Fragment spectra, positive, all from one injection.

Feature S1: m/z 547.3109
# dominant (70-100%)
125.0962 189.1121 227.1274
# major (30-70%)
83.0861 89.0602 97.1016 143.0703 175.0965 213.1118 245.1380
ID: Tentative composition C27H47O11+. tR 4.5 min.

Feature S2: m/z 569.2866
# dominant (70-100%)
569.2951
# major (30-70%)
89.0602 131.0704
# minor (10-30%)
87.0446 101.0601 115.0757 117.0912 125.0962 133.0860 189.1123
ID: Formula candidates: C31H41N2O8+ (92% of fragment height). Low-mass fragments fit 117.0912 C6H13O2+, 115.0757 C6H11O2+, 101.0601 C5H9O2+, 89.0602 C4H9O2+, 87.0446 C4H7O2+. Commonly read as 89.0602 (polyethylene glycol unit), though other structures fit. tR 4.5 min.

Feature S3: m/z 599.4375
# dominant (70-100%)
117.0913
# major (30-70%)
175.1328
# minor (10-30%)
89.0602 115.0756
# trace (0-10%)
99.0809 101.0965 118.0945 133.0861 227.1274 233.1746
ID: Tentatively PPG (10), CC(O)COC(C)COC(C)COC(C)COC(C)COC(C)COC(C)COC(C)COC(C)COC(C)CO or a related isomer (C30H62O11, [M+H]+). tR 4.5 min.
Candidates for C30H62O11 [M+H]+, with the chance of each: PPG (10), CC(O)COC(C)COC(C)COC(C)COC(C)COC(C)COC(C)COC(C)COC(C)COC(C)CO: 0.29; not listed: 0.71

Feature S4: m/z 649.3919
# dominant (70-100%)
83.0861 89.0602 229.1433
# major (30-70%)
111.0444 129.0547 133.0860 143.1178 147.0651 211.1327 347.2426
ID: Formula candidates: C31H57N2O12+ (100% of fragment height). Low-mass fragments fit 129.0547 C6H9O3+, 111.0444 C6H7O2+, 89.0602 C4H9O2+, 83.0861 C6H11+. Commonly read as 89.0602 (polyethylene glycol unit), though other structures fit. tR 4.5 min.

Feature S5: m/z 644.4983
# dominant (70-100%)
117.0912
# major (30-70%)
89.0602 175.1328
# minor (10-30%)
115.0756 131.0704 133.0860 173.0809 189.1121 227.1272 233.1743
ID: Low-mass fragments fit 117.0912 C6H13O2+, 115.0756 C6H11O2+, 89.0602 C4H9O2+. Commonly read as 89.0602 (polyethylene glycol unit), though other structures fit. tR 4.5 min.

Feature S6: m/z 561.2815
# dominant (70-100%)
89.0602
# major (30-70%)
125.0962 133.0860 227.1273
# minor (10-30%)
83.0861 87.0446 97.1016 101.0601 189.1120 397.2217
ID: Formula candidates: C27H46O10P+ (97% of fragment height); C29H41N2O9+ (97% of fragment height). Low-mass fragments fit 101.0601 C5H9O2+, 97.1016 C7H13+, 89.0602 C4H9O2+, 87.0446 C4H7O2+, 83.0861 C6H11+. Commonly read as 89.0602 (polyethylene glycol unit), though other structures fit. tR 4.5 min.

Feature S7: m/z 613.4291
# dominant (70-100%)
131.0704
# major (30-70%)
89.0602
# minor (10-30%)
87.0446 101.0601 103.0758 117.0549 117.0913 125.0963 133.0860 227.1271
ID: Formula candidates: C34H61O9+ (96% of fragment height). Low-mass fragments fit 117.0913 C6H13O2+, 117.0549 C5H9O3+, 103.0758 C5H11O2+, 101.0601 C5H9O2+, 89.0602 C4H9O2+, 87.0446 C4H7O2+. Commonly read as 89.0602 (polyethylene glycol unit), though other structures fit. tR 4.5 min.

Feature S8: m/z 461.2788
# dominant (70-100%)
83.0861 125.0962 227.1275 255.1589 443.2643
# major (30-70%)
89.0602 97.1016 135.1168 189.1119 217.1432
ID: Formula candidates: C21H41N4O5S+ (90% of fragment height). Low-mass fragments fit 135.1168 C10H15+, 97.1016 C7H13+, 89.0602 C4H9O2+, 83.0861 C6H11+. Commonly read as 89.0602 (polyethylene glycol unit), though other structures fit. tR 4.5 min.

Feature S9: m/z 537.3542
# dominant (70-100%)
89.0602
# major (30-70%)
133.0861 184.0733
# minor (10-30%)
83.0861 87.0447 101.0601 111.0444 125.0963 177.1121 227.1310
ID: Formula candidates: C29H49N2O7+ (100% of fragment height). Low-mass fragments fit 111.0444 C6H7O2+, 101.0601 C5H9O2+, 89.0602 C4H9O2+, 87.0447 C4H7O2+, 83.0861 C6H11+. Commonly read as 89.0602 (polyethylene glycol unit), though other structures fit. tR 4.5 min.

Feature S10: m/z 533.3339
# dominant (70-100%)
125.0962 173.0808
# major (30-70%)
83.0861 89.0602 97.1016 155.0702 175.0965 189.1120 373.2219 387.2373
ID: Tentative composition C27H49O10+. tR 4.5 min.

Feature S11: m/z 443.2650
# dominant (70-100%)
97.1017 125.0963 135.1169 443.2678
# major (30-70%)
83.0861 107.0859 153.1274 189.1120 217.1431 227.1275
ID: Formula candidates: C23H39O8+ (91% of fragment height). Low-mass fragments fit 135.1169 C10H15+, 107.0859 C8H11+, 97.1017 C7H13+, 83.0861 C6H11+. tR 4.5 min.

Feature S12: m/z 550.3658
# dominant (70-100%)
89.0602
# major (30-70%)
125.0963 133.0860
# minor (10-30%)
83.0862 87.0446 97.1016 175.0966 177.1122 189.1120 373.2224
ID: Low-mass fragments fit 97.1016 C7H13+, 89.0602 C4H9O2+, 87.0446 C4H7O2+, 83.0862 C6H11+. Commonly read as 89.0602 (polyethylene glycol unit), though other structures fit. tR 4.5 min.

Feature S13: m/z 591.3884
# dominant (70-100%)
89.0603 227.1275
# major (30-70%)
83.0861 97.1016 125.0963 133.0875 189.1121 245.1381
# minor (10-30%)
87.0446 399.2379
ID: Formula candidates: C34H55O8+ (90% of fragment height). If right, neutral C34H54O8, [M+H]+. Low-mass fragments fit 97.1016 C7H13+, 89.0603 C4H9O2+, 87.0446 C4H7O2+, 83.0861 C6H11+. Commonly read as 89.0603 (polyethylene glycol unit), though other structures fit. tR 4.5 min.

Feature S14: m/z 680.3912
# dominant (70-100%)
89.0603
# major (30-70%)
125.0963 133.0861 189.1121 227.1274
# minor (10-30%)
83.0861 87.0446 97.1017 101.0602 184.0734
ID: Formula candidates: C36H59NO9P+ (93% of fragment height). Low-mass fragments fit 101.0602 C5H9O2+, 97.1017 C7H13+, 89.0603 C4H9O2+, 87.0446 C4H7O2+, 83.0861 C6H11+. Commonly read as 89.0603 (polyethylene glycol unit), though other structures fit. tR 4.5 min.

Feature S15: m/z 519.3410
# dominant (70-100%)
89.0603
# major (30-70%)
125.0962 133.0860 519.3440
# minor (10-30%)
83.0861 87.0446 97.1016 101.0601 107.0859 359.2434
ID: Formula candidates: C29H47N2O6+ (96% of fragment height). Low-mass fragments fit 107.0859 C8H11+, 101.0601 C5H9O2+, 97.1016 C7H13+, 89.0603 C4H9O2+, 87.0446 C4H7O2+, 83.0861 C6H11+. Commonly read as 89.0603 (polyethylene glycol unit), though other structures fit. tR 4.6 min.

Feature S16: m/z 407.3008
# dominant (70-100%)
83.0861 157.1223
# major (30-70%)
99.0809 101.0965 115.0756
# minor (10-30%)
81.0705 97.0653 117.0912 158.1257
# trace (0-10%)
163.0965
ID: Tentative composition C21H43O7+. Another ion of the same compound would help confirm this. tR 4.6 min.

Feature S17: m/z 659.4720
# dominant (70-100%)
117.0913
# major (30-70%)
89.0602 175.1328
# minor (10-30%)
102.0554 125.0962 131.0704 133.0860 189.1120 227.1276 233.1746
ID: Low-mass fragments fit 131.0704 C6H11O3+, 117.0913 C6H13O2+, 102.0554 C4H8NO2+, 89.0602 C4H9O2+. Commonly read as 89.0602 (polyethylene glycol unit), though other structures fit. tR 4.6 min.

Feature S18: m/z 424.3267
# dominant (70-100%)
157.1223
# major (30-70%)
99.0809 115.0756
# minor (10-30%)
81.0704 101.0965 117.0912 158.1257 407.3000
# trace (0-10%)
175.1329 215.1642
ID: [M+NH4]+ of C21H42O7; best candidate, uncertain: C=CCOCC(C)OCC(C)OCC(C)OCC(C)OCC(C)OCC(C)O. Likely class: Organooxygen compounds. tR 4.6 min.
Candidates for C21H42O7 [M+NH4]+, with the chance of each: C=CCOCC(C)OCC(C)OCC(C)OCC(C)OCC(C)OCC(C)O: 0.62; not listed: 0.38

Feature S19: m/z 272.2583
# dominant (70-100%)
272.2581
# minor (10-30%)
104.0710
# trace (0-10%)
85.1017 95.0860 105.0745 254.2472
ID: Likely 2-(Dodecyldimethylammonio)acetate, CCCCCCCCCCCC[N+](C)(C)CC(=O)[O-] or a close isomer (C16H33NO2, [M+H]+). Likely class: Carboxylic acids and derivatives. tR 4.6 min.
Candidates for C16H33NO2 [M+H]+, with the chance of each: 2-(Dodecyldimethylammonio)acetate, CCCCCCCCCCCC[N+](C)(C)CC(=O)[O-]: 0.79; not listed: 0.21

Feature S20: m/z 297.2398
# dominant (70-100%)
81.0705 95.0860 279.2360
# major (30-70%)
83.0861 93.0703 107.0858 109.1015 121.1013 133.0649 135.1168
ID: Low-mass fragments fit 95.0860 C7H11+, 93.0703 C7H9+, 83.0861 C6H11+, 81.0705 C6H9+. tR 4.6 min.

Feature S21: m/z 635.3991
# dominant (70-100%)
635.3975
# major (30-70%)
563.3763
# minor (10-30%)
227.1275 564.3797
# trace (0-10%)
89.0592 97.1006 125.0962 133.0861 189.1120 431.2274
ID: C30H60NaO12+; most likely C30H60O12 as [M+Na]+. No structure assigned. Another ion of the same compound would help confirm this. tR 4.6 min.

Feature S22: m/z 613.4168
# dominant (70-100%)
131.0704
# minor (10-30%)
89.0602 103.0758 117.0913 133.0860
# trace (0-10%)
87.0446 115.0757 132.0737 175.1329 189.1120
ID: Tentative composition C30H61O12+. Another ion of the same compound would help confirm this. tR 4.6 min.

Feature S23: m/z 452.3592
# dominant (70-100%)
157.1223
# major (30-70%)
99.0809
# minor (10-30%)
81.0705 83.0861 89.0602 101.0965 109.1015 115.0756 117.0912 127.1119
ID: Tentative composition C23H50NO7+. tR 4.6 min.

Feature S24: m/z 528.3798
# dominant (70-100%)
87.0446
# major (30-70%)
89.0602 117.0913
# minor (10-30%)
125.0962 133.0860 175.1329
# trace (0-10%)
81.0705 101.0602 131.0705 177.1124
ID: Low-mass fragments fit 131.0705 C6H11O3+, 117.0913 C6H13O2+, 101.0602 C5H9O2+, 89.0602 C4H9O2+, 87.0446 C4H7O2+, 81.0705 C6H9+. Commonly read as 89.0602 (polyethylene glycol unit), though other structures fit. tR 4.6 min.

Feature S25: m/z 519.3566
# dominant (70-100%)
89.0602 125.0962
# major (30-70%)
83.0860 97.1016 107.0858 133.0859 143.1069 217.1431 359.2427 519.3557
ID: Low-mass fragments fit 143.1069 C8H15O2+, 107.0858 C8H11+, 97.1016 C7H13+, 89.0602 C4H9O2+, 83.0860 C6H11+. Commonly read as 89.0602 (polyethylene glycol unit), though other structures fit. tR 4.6 min.

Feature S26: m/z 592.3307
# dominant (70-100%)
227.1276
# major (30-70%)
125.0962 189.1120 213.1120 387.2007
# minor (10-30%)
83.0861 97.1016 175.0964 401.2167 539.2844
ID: Tentative composition C28H50NO12+. tR 4.6 min.

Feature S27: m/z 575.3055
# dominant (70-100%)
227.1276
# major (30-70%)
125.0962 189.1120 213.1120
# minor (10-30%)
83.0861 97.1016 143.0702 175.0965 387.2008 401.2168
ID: Tentative composition C28H47O12+. tR 4.6 min.

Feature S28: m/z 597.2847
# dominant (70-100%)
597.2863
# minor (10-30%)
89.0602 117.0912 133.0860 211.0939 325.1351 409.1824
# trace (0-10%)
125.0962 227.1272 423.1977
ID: Tentative composition C28H46NaO12+. tR 4.6 min.

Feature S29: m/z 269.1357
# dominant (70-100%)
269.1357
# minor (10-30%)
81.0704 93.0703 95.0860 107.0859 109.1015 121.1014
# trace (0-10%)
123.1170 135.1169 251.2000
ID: Tentative composition C12H22NaO5+. tR 4.6 min.

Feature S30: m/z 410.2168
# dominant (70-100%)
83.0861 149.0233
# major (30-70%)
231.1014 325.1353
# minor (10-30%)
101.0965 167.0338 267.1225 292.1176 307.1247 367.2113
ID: Likely metal adduct ion. tR 4.6 min.

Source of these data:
Organism: Homo sapiens
Instrument: Q Exactive
Preparation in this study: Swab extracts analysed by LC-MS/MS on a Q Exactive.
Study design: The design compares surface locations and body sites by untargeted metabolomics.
Material: skin swab
Dataset: MS Human habitat Group 3
Accession: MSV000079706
